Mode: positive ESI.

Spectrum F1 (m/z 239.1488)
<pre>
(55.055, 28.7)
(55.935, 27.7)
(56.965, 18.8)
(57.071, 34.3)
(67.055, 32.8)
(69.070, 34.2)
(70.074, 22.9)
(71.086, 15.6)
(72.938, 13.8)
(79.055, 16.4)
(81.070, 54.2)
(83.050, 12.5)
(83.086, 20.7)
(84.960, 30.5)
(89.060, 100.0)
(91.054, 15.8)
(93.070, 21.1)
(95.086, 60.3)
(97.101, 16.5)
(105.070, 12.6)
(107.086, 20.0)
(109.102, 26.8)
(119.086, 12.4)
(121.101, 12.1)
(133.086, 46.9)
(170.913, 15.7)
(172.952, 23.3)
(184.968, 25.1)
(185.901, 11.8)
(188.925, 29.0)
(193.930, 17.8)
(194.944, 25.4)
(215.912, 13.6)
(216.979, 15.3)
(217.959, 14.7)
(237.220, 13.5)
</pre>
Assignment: Tentative composition C10H23O6+. Estimated probability 0.53. Retention time: 430 s.
Ranked candidates for C10H22O6 [M+H]+: 5-(2-hydroxyethyl)octane-1,1,1,7,8-pentol, OCCC(CCCC(O)(O)O)CC(O)CO 0.05; decane-1,2,3,8,9,10-hexol, OCC(O)C(O)CCCCC(O)C(O)CO 0.04; 4-methylnonane-1,2,3,7,8,9-hexol, CC(CCC(O)C(O)CO)C(O)C(O)CO 0.04; none of these 0.87

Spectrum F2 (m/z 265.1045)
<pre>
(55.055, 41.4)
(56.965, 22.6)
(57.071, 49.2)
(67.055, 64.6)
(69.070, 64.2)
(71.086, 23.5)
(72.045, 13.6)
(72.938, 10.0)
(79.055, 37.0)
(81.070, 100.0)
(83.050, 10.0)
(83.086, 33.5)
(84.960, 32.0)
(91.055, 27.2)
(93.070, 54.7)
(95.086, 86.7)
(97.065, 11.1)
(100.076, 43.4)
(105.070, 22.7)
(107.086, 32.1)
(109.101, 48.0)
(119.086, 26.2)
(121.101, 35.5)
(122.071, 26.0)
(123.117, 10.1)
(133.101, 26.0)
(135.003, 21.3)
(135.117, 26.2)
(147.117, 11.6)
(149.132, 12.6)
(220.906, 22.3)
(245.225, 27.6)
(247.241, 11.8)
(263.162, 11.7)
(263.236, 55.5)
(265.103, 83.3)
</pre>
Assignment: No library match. Tentative formulas, best first: C10H13N6O3+ (score 0.11, explains 82%). Fragments with one fitting formula: 95.086 C7H11+, 81.070 C6H9+, 67.055 C5H7+. Retention time: 430 s.

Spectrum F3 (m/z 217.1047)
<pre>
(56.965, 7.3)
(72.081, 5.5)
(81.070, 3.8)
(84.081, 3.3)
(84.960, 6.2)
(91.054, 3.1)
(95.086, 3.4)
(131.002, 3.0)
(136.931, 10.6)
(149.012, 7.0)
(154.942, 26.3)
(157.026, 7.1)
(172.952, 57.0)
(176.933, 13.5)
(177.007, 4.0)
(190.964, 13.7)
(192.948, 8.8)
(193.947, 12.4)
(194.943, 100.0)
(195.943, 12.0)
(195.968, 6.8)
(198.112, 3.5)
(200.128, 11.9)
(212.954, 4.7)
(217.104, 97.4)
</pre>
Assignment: Tentative composition C8H18NaO5+. This spectrum alone may not be enough to confirm it. Much of the strong signal is not assigned to this ion. Retention time: 431 s.

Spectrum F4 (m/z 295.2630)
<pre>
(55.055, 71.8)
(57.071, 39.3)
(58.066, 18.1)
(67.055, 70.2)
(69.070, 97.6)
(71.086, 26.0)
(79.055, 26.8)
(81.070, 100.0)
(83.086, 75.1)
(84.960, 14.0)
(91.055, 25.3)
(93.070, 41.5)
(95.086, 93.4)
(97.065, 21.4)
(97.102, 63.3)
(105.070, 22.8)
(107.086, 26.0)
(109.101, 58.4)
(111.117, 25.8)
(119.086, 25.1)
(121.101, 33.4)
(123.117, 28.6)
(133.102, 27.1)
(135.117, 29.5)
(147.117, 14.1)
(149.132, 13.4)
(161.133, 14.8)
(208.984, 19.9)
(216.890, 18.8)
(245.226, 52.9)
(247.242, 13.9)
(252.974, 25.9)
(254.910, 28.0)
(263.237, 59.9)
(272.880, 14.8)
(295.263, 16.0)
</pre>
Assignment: Tentatively the lipid FA 18:1;O methyl ester (C19H36O3, [M+H-H2O]+). Estimated probability 0.65. Retention time: 431 s.

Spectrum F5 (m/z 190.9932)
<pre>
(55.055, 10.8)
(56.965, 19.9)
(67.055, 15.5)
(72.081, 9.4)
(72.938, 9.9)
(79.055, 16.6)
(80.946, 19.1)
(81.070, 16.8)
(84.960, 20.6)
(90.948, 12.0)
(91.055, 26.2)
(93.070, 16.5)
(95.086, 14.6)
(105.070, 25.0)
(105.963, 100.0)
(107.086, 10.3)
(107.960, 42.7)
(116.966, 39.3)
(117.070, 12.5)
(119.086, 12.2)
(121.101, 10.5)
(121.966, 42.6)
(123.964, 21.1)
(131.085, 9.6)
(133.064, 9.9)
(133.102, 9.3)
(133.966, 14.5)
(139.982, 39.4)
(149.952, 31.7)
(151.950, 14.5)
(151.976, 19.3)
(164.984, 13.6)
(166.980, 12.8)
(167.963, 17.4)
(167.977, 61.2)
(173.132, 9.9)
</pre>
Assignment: Likely inorganic or metal-containing ion. Estimated probability 0.80. Retention time: 431 s.

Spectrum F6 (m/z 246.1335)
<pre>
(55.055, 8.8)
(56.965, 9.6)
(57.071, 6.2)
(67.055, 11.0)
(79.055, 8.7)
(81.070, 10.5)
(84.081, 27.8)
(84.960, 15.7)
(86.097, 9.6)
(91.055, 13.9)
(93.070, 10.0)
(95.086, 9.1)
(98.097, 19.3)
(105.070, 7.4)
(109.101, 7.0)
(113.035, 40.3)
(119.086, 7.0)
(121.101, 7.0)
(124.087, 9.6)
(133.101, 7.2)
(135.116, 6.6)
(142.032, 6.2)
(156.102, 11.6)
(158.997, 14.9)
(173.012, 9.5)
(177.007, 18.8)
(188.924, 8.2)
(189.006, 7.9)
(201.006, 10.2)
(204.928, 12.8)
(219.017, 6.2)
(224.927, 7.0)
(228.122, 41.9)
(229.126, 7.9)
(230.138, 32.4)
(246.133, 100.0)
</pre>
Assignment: Tentative composition C11H20NO5+. Another ion of the same compound would help confirm this. Estimated probability 0.82. Retention time: 432 s.

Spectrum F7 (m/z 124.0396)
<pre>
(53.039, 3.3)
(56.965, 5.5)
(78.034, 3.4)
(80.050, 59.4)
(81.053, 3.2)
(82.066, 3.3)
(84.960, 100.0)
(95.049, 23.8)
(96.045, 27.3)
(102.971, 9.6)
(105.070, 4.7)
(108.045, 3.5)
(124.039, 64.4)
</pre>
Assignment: Fragment formulas: 96.045 C5H6NO+, 80.050 C5H6N+. The ion is C6H6NO2+. Retention time: 432 s.

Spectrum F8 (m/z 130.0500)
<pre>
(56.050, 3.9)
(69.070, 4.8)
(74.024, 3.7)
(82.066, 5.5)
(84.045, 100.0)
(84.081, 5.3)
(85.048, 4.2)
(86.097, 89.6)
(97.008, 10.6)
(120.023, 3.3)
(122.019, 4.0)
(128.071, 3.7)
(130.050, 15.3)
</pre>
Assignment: [M+H]+ of C5H7NO3; probably Pyroglutamic acid, O=C1CCC(C(=O)O)N1 or a near isomer. Retention time: 432 s.

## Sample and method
Species: Mus musculus
Instrument: Q Exactive Plus
Sample: health: acute Chagas disease; time: 17 days after infection; method: C8 column, positive mode, Q Exactive Plus; treatment: infected, vehicle (water); strain: C3H/HeJ; material: liver
Dataset: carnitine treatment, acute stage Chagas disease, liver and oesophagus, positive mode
